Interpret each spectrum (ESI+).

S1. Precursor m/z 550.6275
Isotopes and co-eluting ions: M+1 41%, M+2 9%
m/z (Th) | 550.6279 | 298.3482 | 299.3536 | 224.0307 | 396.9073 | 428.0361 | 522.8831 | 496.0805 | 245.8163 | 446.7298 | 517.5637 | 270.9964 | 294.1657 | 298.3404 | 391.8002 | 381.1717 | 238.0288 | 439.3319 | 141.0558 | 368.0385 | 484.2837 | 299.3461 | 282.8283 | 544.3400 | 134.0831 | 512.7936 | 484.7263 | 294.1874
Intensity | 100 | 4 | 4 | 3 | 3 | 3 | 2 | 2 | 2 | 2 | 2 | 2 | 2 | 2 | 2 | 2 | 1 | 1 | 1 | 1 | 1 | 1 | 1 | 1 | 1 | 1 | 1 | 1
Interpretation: Ion formula probably C38H80N+. Retention 9.9 min. Collision energy 15.

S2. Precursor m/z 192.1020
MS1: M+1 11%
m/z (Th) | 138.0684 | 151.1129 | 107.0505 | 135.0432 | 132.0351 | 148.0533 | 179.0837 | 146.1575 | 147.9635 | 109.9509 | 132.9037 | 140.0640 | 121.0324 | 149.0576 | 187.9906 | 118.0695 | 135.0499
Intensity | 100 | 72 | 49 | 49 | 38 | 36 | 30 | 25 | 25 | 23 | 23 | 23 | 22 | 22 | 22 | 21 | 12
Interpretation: Ion formula probably C11H14NO2+. Retention 3.4 min. Collision energy 15.

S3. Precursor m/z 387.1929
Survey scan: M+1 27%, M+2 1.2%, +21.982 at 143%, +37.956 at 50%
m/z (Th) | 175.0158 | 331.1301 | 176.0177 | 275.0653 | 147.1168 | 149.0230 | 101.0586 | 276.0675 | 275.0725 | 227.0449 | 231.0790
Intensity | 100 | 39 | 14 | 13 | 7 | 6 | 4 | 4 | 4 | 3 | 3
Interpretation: Ion formula probably C19H32O6P+. Retention 7.9 min. Collision energy 15.
Structure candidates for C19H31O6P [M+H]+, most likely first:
  CC(C)(C)c1ccc(OP2(=O)OCC(CO)(CO)CO2)c(C(C)(C)C)c1 (in silico): 18%
  none of these: 82%
Peak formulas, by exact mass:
  331.1301: C15H24O6P+ (loss of C4H8)
  175.0158: C6H8O4P+
  149.0230: C8H5O3+
  147.1168: C11H15+
  101.0586: C5H9O2+

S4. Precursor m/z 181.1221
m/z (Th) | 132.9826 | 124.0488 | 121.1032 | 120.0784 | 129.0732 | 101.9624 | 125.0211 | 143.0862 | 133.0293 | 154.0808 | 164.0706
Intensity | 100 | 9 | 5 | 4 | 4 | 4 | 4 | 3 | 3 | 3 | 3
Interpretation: Ion formula probably C11H17O2+. This spectrum alone may not be enough to confirm it. Much of the strong signal is not assigned to this ion. The spectrum may be mixed. Retention 6.5 min. Collision energy 15.

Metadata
Acquired on: Waters SYNAPT G2-S
